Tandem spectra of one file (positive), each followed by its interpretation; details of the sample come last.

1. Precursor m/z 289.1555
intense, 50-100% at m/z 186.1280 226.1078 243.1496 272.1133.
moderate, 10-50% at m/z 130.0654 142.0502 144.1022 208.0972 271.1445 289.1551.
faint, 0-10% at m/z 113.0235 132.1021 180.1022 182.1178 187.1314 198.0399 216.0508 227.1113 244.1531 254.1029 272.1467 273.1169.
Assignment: Likely formula C16H20N2O3 ([M+H]+, ion C16H21N2O3+). Likely class: Carboxylic acids and derivatives. (p = 0.97). It comes off at 3.2 min.
Peak formulas, by exact mass: 113.0235 C5H5O3+ | 130.0654 C9H8N+ | 132.1021 C6H14NO2+ | 142.0502 C6H8NO3+ | 144.1022 C7H14NO2+ | 180.1022 C10H14NO2+ | 186.1280 C13H16N+ | 208.0972 C11H14NO3+ loss of C5H7N | 243.1496 C15H19N2O+ loss of CH2O2 | 271.1445 C16H19N2O2+ loss of H2O | 289.1551 C16H21N2O3+ precursor

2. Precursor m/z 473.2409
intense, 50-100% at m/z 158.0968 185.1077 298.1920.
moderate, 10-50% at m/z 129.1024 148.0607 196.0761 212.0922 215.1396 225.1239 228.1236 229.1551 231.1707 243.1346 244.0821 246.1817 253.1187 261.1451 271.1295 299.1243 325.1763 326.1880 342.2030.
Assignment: Likely formula C24H32N4O6 ([M+H]+, ion C24H33N4O6+). (p = 0.88). It comes off at 3.0 min.
Peak formulas, by exact mass: 129.1024 C6H13N2O+ | 148.0607 C5H10NO4+ | 158.0968 C11H12N+ | 185.1077 C12H13N2+ | 196.0761 C13H10NO+ | 212.0922 C10H14NO4+ | 215.1396 C10H19N2O3+ | 225.1239 C11H17N2O3+ | 228.1236 C11H18NO4+ | 229.1551 C11H21N2O3+ | 231.1707 C11H23N2O3+ | 243.1346 C11H19N2O4+ | 244.0821 C10H14NO6+ | 246.1817 C11H24N3O3+ | 253.1187 C12H17N2O4+ | 261.1451 C11H21N2O5+ | 271.1295 C12H19N2O5+ | 298.1920 C18H24N3O+ | 299.1243 C13H19N2O6+ | 325.1763 C16H25N2O5+ | 326.1880 C21H26O3+• | 342.2030 C16H28N3O5+

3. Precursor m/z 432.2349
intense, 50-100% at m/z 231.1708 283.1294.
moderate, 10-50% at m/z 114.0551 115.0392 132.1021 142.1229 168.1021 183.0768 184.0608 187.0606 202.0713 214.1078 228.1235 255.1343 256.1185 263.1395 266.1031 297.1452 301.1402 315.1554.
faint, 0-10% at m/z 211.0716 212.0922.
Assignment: Likely formula C19H33N3O8 ([M+H]+, ion C19H34N3O8+). (p = 0.86). It comes off at 3.1 min.
Peak formulas, by exact mass: 114.0551 C5H8NO2+ | 115.0392 C5H7O3+ | 132.1021 C6H14NO2+ | 142.1229 C8H16NO+ | 168.1021 C9H14NO2+ | 183.0768 C8H11N2O3+ | 184.0608 C8H10NO4+ | 187.0606 C8H11O5+ | 202.0713 C8H12NO5+ | 211.0716 C9H11N2O4+ | 212.0922 C10H14NO4+ | 214.1078 C10H16NO4+ | 228.1235 C11H18NO4+ | 231.1708 C11H23N2O3+ | 255.1343 C12H19N2O4+ | 256.1185 C12H18NO5+ | 283.1294 C13H19N2O5+ | 297.1452 C14H21N2O5+ | 301.1402 C13H21N2O6+ | 315.1554 C14H23N2O6+

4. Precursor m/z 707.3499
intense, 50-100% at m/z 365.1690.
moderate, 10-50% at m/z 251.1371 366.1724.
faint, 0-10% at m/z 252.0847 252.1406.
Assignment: Ion formula probably C32H52N4NaO12+. (p = 0.87). It comes off at 3.1 min.
Peak formulas, by exact mass: 251.1371 C11H20N2NaO3+ | 365.1690 C16H26N2NaO6+

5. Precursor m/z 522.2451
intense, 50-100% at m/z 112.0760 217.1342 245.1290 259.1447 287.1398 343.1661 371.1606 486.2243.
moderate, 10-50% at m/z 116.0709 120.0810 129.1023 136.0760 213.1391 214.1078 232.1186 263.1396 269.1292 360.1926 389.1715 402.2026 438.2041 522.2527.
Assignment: Likely formula C25H35N3O9 ([M+H]+, ion C25H36N3O9+). (p = 0.89). It comes off at 3.1 min.
Peak formulas, by exact mass: 112.0760 C6H10NO+ | 116.0709 C5H10NO2+ | 129.1023 C6H13N2O+ | 136.0760 C8H10NO+ | 213.1391 C14H17N2+ | 214.1078 C10H16NO4+ | 217.1342 C13H17N2O+ | 232.1186 C10H18NO5+ | 245.1290 C14H17N2O2+ | 259.1447 C15H19N2O2+ | 263.1396 C14H19N2O3+ | 269.1292 C16H17N2O2+ | 287.1398 C16H19N2O3+ | 343.1661 C19H23N2O4+ | 360.1926 C19H26N3O4+ | 371.1606 C20H23N2O5+ | 389.1715 C20H25N2O6+ | 402.2026 C21H28N3O5+ | 438.2041 C24H28N3O5+ loss of CH8O4 | 486.2243 C25H32N3O7+ loss of 2 H2O
Possible structures for C25H35N3O9 [M+H]+ (probability): O=C(CN1CCCC1C(=O)NC(Cc1ccccc1)C(=O)N1CCCC1C(=O)O)C(O)C(O)C(O)CO (in silico) 0.16 | other 0.84

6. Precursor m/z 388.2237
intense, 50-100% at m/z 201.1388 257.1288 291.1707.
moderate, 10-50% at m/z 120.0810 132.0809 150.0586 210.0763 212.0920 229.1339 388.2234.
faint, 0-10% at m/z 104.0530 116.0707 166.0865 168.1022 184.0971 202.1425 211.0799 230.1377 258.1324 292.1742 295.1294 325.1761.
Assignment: Likely formula C21H29N3O4 ([M+H]+, ion C21H30N3O4+). Likely class: Carboxylic acids and derivatives. (p = 0.84). It comes off at 3.3 min.
Peak formulas, by exact mass: 116.0707 C5H10NO2+ | 132.0809 C9H10N+ | 166.0865 C9H12NO2+ | 168.1022 C9H14NO2+ | 184.0971 C9H14NO3+ | 201.1388 C13H17N2+ | 210.0763 C10H12NO4+ | 212.0920 C10H14NO4+ | 229.1339 C14H17N2O+ | 257.1288 C15H17N2O2+ | 291.1707 C16H23N2O3+ loss of C5H7NO | 388.2234 C21H30N3O4+ precursor

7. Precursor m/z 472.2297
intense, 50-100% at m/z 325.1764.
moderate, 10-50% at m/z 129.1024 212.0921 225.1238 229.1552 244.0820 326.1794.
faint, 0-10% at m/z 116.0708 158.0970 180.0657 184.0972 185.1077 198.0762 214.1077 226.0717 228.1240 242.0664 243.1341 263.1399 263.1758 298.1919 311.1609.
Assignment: Likely formula C21H33N3O9 ([M+H]+, ion C21H34N3O9+). (p = 0.86). It comes off at 3.0 min.
Peak formulas, by exact mass: 116.0708 C5H10NO2+ | 129.1024 C6H13N2O+ | 158.0970 C11H12N+ | 180.0657 C9H10NO3+ | 184.0972 C9H14NO3+ | 185.1077 C12H13N2+ | 198.0762 C9H12NO4+ | 212.0921 C10H14NO4+ | 214.1077 C10H16NO4+ | 225.1238 C11H17N2O3+ | 226.0717 C10H12NO5+ | 228.1240 C11H18NO4+ | 229.1552 C11H21N2O3+ | 242.0664 C10H12NO6+ | 243.1341 C11H19N2O4+ | 244.0820 C10H14NO6+ | 263.1399 C14H19N2O3+ | 263.1758 C15H23N2O2+ | 298.1919 C18H24N3O+ | 311.1609 C15H23N2O5+ | 325.1764 C16H25N2O5+

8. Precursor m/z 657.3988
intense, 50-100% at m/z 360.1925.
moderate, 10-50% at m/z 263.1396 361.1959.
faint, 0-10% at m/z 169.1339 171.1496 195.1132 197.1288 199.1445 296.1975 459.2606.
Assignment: Likely CC(C)C(N)C(=O)NC(C(=O)NC(C(=O)N1CCCC1C(=O)N1CCCC1C(=O)NC(Cc1ccccc1)C(=O)O)C(C)C)C(C)C or a close isomer (C34H52N6O7, [M+H]+). Likely class: Polypeptides. (p = 0.72). It comes off at 3.5 min.
Peak formulas, by exact mass: 197.1288 C10H17N2O2+ | 199.1445 C10H19N2O2+ | 263.1396 C14H19N2O3+ | 360.1925 C19H26N3O4+
Possible structures for C34H52N6O7 [M+H]+ (probability): CC(C)C(N)C(=O)NC(C(=O)NC(C(=O)N1CCCC1C(=O)N1CCCC1C(=O)NC(Cc1ccccc1)C(=O)O)C(C)C)C(C)C 0.72 | other 0.28

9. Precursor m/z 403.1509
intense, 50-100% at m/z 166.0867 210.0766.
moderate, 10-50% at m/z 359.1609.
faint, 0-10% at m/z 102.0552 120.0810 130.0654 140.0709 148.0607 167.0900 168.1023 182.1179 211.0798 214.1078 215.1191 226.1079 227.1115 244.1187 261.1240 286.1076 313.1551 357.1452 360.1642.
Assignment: Likely formula C20H22N2O7 ([M+H]+, ion C20H23N2O7+). Likely class: Carboxylic acids and derivatives. (p = 0.87). It comes off at 3.5 min.
Peak formulas, by exact mass: 166.0867 C9H12NO2+ | 168.1023 C9H14NO2+ | 210.0766 C10H12NO4+ | 214.1078 C10H16NO4+ | 226.1079 C11H16NO4+ | 313.1551 C18H21N2O3+ loss of C2H2O4 | 359.1609 C19H23N2O5+ loss of CO2

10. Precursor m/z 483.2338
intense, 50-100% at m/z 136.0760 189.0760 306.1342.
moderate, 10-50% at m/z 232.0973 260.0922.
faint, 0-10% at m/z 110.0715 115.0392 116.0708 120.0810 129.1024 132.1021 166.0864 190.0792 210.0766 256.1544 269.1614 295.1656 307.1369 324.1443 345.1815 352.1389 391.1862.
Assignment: Likely formula C23H34N2O9 ([M+H]+, ion C23H35N2O9+). (p = 0.85). It comes off at 3.3 min.
Peak formulas, by exact mass: 115.0392 C5H7O3+ | 116.0708 C5H10NO2+ | 129.1024 C6H13N2O+ | 132.1021 C6H14NO2+ | 136.0760 C8H10NO+ | 166.0864 C9H12NO2+ | 189.0760 C8H13O5+ | 210.0766 C10H12NO4+ | 232.0973 C13H14NO3+ | 256.1544 C13H22NO4+ | 260.0922 C14H14NO4+ | 295.1656 C15H23N2O4+ | 306.1342 C16H20NO5+ | 324.1443 C16H22NO6+ | 345.1815 C19H25N2O4+ | 352.1389 C17H22NO7+ | 391.1862 C20H27N2O6+ loss of C3H8O3

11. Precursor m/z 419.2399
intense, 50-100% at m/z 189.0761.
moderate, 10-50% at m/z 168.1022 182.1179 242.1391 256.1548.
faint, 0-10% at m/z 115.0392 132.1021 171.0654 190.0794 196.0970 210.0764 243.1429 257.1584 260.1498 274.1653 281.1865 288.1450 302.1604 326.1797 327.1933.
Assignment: Ion formula probably C19H35N2O8+. (p = 0.65). It comes off at 3.2 min.
Peak formulas, by exact mass: 115.0392 C5H7O3+ | 168.1022 C9H14NO2+ | 182.1179 C10H16NO2+ | 189.0761 C8H13O5+ | 210.0764 C10H12NO4+ | 242.1391 C12H20NO4+ | 256.1548 C13H22NO4+ | 260.1498 C12H22NO5+ | 274.1653 C13H24NO5+ | 288.1450 C13H22NO6+

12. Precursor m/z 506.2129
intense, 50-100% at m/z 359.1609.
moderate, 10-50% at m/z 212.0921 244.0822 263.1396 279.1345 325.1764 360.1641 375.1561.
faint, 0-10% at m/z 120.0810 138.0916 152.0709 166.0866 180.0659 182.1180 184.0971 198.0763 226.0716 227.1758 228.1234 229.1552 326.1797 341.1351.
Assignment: Ion formula probably C24H32N3O9+. (p = 0.75). It comes off at 3.4 min.
Peak formulas, by exact mass: 138.0916 C8H12NO+ | 152.0709 C8H10NO2+ | 166.0866 C9H12NO2+ | 180.0659 C9H10NO3+ | 184.0971 C9H14NO3+ | 198.0763 C9H12NO4+ | 212.0921 C10H14NO4+ | 226.0716 C10H12NO5+ | 227.1758 C12H23N2O2+ | 228.1234 C11H18NO4+ | 229.1552 C11H21N2O3+ | 244.0822 C10H14NO6+ | 263.1396 C14H19N2O3+ | 279.1345 C14H19N2O4+ | 325.1764 C16H25N2O5+ | 359.1609 C19H23N2O5+ | 375.1561 C19H23N2O6+

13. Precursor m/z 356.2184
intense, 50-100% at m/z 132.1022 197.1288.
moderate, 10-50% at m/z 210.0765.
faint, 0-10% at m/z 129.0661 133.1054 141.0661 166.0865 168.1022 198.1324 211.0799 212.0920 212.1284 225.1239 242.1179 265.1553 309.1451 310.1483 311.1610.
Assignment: Likely formula C17H29N3O5 ([M+H]+, ion C17H30N3O5+). (p = 0.88). It comes off at 3.4 min.
Peak formulas, by exact mass: 129.0661 C5H9N2O2+ | 132.1022 C6H14NO2+ | 166.0865 C9H12NO2+ | 197.1288 C10H17N2O2+ | 210.0765 C10H12NO4+ | 212.0920 C10H14NO4+ | 212.1284 C11H18NO3+ | 225.1239 C11H17N2O3+ | 311.1610 C15H23N2O5+ loss of C2H7N

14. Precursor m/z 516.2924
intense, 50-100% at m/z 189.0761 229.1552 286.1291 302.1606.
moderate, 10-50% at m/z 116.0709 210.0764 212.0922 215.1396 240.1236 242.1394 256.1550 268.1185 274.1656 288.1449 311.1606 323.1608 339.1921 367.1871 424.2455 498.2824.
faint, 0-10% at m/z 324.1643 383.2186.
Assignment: Likely formula C24H41N3O9 ([M+H]+, ion C24H42N3O9+). (p = 0.77). It comes off at 3.4 min.
Peak formulas, by exact mass: 116.0709 C5H10NO2+ | 189.0761 C8H13O5+ | 210.0764 C10H12NO4+ | 212.0922 C10H14NO4+ | 215.1396 C10H19N2O3+ | 229.1552 C11H21N2O3+ | 240.1236 C12H18NO4+ | 242.1394 C12H20NO4+ | 256.1550 C13H22NO4+ | 268.1185 C13H18NO5+ | 274.1656 C13H24NO5+ | 286.1291 C13H20NO6+ | 288.1449 C13H22NO6+ | 302.1606 C14H24NO6+ | 311.1606 C15H23N2O5+ | 323.1608 C16H23N2O5+ | 324.1643 C13H26NO8+ | 339.1921 C17H27N2O5+ | 367.1871 C18H27N2O6+ | 383.2186 C19H31N2O6+ | 424.2455 C21H34N3O6+ loss of C3H8O3 | 498.2824 C24H40N3O8+ loss of H2O

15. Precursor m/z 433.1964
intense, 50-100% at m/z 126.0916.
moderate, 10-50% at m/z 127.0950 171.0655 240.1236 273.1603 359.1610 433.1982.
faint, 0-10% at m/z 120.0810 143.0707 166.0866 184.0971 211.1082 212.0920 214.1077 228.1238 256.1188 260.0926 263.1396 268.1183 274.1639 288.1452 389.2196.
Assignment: Ion formula probably C22H29N2O7+. (p = 0.52). It comes off at 3.4 min.
Peak formulas, by exact mass: 126.0916 C7H12NO+ | 143.0707 C7H11O3+ | 166.0866 C9H12NO2+ | 171.0655 C8H11O4+ | 212.0920 C10H14NO4+ | 228.1238 C11H18NO4+ | 240.1236 C12H18NO4+ | 256.1188 C12H18NO5+ | 263.1396 C14H19N2O3+ | 268.1183 C13H18NO5+ | 273.1603 C16H21N2O2+ | 359.1610 C19H23N2O5+ loss of C3H6O2 | 433.1982 C22H29N2O7+ precursor

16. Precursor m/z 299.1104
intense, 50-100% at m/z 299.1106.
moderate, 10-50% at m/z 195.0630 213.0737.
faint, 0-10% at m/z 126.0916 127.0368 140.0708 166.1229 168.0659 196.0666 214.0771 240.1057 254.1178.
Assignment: [M+Na]+ of C12H20O7; best candidate, uncertain: 3R-[3R-(3R-Hydroxybutyryloxy)-butyryloxy)buteric acid, CC(O)CC(=O)OC(C)CC(=O)OC(C)CC(=O)O. (p = 0.70). It comes off at 3.1 min.
Peak formulas, by exact mass: 127.0368 C4H8NaO3+ | 195.0630 C8H12NaO4+ | 213.0737 C8H14NaO5+ loss of C4H6O2 | 299.1106 C12H20NaO7+ precursor
Possible structures for C12H20O7 [M+Na]+ (probability): 3R-[3R-(3R-Hydroxybutyryloxy)-butyryloxy)buteric acid, CC(O)CC(=O)OC(C)CC(=O)OC(C)CC(=O)O 0.70 | other 0.30

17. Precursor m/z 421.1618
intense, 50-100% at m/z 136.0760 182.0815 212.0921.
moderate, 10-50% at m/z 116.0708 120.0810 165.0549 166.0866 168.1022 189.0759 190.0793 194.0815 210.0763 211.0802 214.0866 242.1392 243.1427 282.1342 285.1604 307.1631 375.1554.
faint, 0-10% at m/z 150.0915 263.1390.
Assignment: Ion formula probably C20H25N2O8+. (p = 0.70). It comes off at 3.1 min.
Peak formulas, by exact mass: 116.0708 C5H10NO2+ | 136.0760 C8H10NO+ | 150.0915 C9H12NO+ | 165.0549 C9H9O3+ | 166.0866 C9H12NO2+ | 168.1022 C9H14NO2+ | 182.0815 C9H12NO3+ | 189.0759 C8H13O5+ | 194.0815 C10H12NO3+ | 210.0763 C10H12NO4+ | 212.0921 C10H14NO4+ | 214.0866 C13H12NO2+ | 242.1392 C12H20NO4+ | 263.1390 C14H19N2O3+ | 282.1342 C14H20NO5+ | 285.1604 C17H21N2O2+ | 375.1554 C19H23N2O6+ loss of CH2O2

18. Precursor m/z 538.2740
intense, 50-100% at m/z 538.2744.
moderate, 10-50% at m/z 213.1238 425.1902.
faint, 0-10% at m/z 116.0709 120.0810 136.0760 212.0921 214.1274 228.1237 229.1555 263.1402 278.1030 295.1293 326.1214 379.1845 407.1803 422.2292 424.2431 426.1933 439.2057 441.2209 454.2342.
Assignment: Ion formula probably C26H40N3O9+. This scan alone may not settle the call. It comes off at 3.4 min.

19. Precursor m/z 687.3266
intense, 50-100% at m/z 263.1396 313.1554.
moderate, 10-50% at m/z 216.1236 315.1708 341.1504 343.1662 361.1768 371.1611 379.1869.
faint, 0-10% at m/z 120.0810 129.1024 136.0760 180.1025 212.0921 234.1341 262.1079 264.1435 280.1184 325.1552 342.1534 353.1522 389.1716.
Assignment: Likely formula C34H46N4O11 ([M+H]+, ion C34H47N4O11+). Likely class: Carboxylic acids and derivatives. (p = 0.87). It comes off at 3.2 min.
Peak formulas, by exact mass: 129.1024 C6H13N2O+ | 136.0760 C8H10NO+ | 180.1025 C10H14NO2+ | 212.0921 C10H14NO4+ | 216.1236 C10H18NO4+ | 234.1341 C10H20NO5+ | 262.1079 C14H16NO4+ | 263.1396 C14H19N2O3+ | 280.1184 C14H18NO5+ | 313.1554 C18H21N2O3+ | 315.1708 C18H23N2O3+ | 325.1552 C19H21N2O3+ | 341.1504 C19H21N2O4+ | 343.1662 C19H23N2O4+ | 361.1768 C19H25N2O5+ | 371.1611 C20H23N2O5+ | 379.1869 C19H27N2O6+ | 389.1716 C20H25N2O6+

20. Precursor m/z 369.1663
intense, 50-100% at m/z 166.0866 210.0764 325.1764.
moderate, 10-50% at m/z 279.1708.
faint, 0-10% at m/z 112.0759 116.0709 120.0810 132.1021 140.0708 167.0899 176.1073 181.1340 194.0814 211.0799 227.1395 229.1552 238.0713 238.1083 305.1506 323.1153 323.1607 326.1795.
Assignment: Likely formula C17H24N2O7 ([M+H]+, ion C17H25N2O7+). Likely class: Carboxylic acids and derivatives. (p = 0.86). It comes off at 3.2 min.
Peak formulas, by exact mass: 140.0708 C7H10NO2+ | 166.0866 C9H12NO2+ | 181.1340 C10H17N2O+ | 210.0764 C10H12NO4+ | 279.1708 C15H23N2O3+ loss of C2H2O4 | 305.1506 C16H21N2O4+ loss of CH2O2 + H2O | 323.1607 C16H23N2O5+ loss of CH2O2 | 325.1764 C16H25N2O5+ loss of CO2

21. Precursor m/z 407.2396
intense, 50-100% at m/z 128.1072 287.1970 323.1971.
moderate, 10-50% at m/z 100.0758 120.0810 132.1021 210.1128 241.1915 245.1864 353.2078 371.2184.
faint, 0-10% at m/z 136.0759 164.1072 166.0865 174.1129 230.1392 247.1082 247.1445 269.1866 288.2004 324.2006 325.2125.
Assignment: Likely formula C18H34N2O8 ([M+H]+, ion C18H35N2O8+). (p = 0.87). It comes off at 3.1 min.
Peak formulas, by exact mass: 100.0758 C5H10NO+ | 128.1072 C7H14NO+ | 132.1021 C6H14NO2+ | 136.0759 C8H10NO+ | 164.1072 C10H14NO+ | 174.1129 C8H16NO3+ | 210.1128 C11H16NO3+ | 230.1392 C11H20NO4+ | 241.1915 C13H25N2O2+ | 245.1864 C12H25N2O3+ | 269.1866 C14H25N2O3+ | 287.1970 C14H27N2O4+ | 323.1971 C17H27N2O4+ loss of CH8O4 | 353.2078 C18H29N2O5+ loss of 3 H2O | 371.2184 C18H31N2O6+ loss of 2 H2O

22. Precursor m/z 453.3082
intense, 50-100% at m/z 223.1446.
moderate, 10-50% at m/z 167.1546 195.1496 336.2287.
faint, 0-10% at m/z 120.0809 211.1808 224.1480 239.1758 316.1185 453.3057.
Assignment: Likely formula C23H40N4O5 ([M+H]+, ion C23H41N4O5+). (p = 0.73). It comes off at 3.3 min.
Peak formulas, by exact mass: 167.1546 C10H19N2+ | 195.1496 C11H19N2O+ | 223.1446 C12H19N2O2+ | 336.2287 C18H30N3O3+ | 453.3057 C23H41N4O5+ precursor

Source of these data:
Source: Bacillus sp. YR335
Instrument: Q Exactive
Strain: Bacillus sp. YR335
Method: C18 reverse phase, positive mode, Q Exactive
Medium: R2A
Extract: methanol-water (1:1)
Material: culture supernatant
Data set: Populus trees 153 microbial isolates
Tags: Populus tree, Plant-microbiome
Accession: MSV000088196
